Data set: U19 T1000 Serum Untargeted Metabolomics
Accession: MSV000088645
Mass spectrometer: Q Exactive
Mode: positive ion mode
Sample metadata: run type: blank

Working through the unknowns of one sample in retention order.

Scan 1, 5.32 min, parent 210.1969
strong (>30%): 139.1234 [C8H15N2+ loss of C4H9N] 167.1545 [C10H19N2+ loss of C2H5N]
medium (5-30%): 168.0771 80.9481 72.0811 [C4H10N+] 100.1122 [C6H14N+] 150.0664 96.0809 [C6H10N+] 146.0301 140.1267
What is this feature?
Best ion formula, uncertain: C12H24N3+.

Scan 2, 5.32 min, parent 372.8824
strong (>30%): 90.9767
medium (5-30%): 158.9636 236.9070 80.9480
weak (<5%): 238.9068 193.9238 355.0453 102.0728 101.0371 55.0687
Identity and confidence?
Reads as inorganic or metal-containing ion.

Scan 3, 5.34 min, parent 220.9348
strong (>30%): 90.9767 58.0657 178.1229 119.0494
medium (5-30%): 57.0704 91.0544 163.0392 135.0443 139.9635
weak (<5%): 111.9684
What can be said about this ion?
Formula: undetermined. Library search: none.

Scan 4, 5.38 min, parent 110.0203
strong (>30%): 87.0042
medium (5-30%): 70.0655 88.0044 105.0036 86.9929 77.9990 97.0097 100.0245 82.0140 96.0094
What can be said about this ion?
Likely magnesium adduct ion: MgC2H4N3O+.

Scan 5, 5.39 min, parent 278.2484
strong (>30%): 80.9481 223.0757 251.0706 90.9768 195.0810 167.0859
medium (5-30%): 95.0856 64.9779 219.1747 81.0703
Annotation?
Composition C18H32NO+; not identified further. A better scan would help confirm this. Much of the strong signal is not assigned to this ion.

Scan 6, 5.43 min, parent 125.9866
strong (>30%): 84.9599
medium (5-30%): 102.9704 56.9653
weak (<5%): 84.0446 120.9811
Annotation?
Likely calcium adduct ion: CaC3H4NO2+.

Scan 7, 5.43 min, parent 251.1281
strong (>30%): 133.0652 [C9H9O+]
medium (5-30%): 80.9481 134.0686
weak (<5%): 251.1284 [precursor] 219.8184 87.8814 122.1324 91.0066 63.9614
What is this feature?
Likely formula C14H18O4 ([M+H]+, ion C14H19O4+).
Ranked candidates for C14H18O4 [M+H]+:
- Cinoxate, CCOCCOC(=O)C=Cc1ccc(OC)cc1: 49%
- other: 51%

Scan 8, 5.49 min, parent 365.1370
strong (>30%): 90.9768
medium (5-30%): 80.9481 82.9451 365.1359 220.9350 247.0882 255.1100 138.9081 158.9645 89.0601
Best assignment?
Composition C20H22NaO5+; not identified further. This ion alone may not settle the call. Much of the strong signal is not assigned to this ion.

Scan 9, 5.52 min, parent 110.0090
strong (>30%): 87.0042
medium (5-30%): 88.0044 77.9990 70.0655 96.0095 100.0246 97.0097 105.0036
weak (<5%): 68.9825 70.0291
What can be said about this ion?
Likely magnesium adduct ion: MgC3H4NO2+.

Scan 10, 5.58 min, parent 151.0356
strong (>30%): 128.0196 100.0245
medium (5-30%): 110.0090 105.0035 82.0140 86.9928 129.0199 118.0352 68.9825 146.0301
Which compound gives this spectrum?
Likely magnesium adduct ion: MgC5H7N2O2+.

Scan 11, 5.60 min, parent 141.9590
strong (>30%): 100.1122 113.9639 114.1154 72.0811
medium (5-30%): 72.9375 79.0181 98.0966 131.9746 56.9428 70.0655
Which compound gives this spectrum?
Neutral losses: CO to 113.9639. Formula: undetermined. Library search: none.

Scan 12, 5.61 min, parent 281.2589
strong (>30%): 281.2590 [precursor]
medium (5-30%): 83.0858 [C6H11+] 69.0703 [C5H9+] 109.1015 [C8H13+] 73.0399 [C2H5N2O+] 95.0857 [C7H11+] 82.9452 225.1026 97.1014 [C7H13+] 123.1172 [C9H15+]
Identity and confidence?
Best ion formula, uncertain: C17H33N2O+. This ion alone may not settle the call.

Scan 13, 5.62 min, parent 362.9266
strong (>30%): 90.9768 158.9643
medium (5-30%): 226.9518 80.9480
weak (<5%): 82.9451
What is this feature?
Likely salt cluster ion: C5H5O10Na6+.

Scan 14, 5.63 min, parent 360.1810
strong (>30%): 163.0756 [C10H11O2+] 105.0337 [C7H5O+]
medium (5-30%): 164.0789
weak (<5%): 90.9768 80.9481 106.0369
What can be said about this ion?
Likely Di(propylene glycol) dibenzoate, CC(COCC(C)OC(=O)c1ccccc1)OC(=O)c1ccccc1 or a close isomer (C20H22O5, [M+NH4]+). A better scan would help confirm this.
Ranked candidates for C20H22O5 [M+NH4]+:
- Di(propylene glycol) dibenzoate, CC(COCC(C)OC(=O)c1ccccc1)OC(=O)c1ccccc1: 41%
- 2-(2-benzoyloxypropoxy)propyl benzoate, CC(COC(=O)c1ccccc1)OCC(C)OC(=O)c1ccccc1: 15%
- 2-(1-benzoyloxypropan-2-yloxy)propyl benzoate, CC(COC(=O)c1ccccc1)OC(C)COC(=O)c1ccccc1: 7%
- 3-(3-benzoyloxypropoxy)propyl benzoate, O=C(OCCCOCCCOC(=O)c1ccccc1)c1ccccc1: 5%
- other: 32%

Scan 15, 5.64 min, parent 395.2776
strong (>30%): 119.0859 [C9H11+] 395.2776 [precursor]
medium (5-30%): 135.0809 [C9H11O+] 107.0859 [C8H11+] 90.9768 89.0602
weak (<5%): 280.2716 285.9455 161.0043 168.1443
Best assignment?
Likely formula C21H40O5 ([M+Na]+, ion C21H40NaO5+). This ion alone may not settle the call.
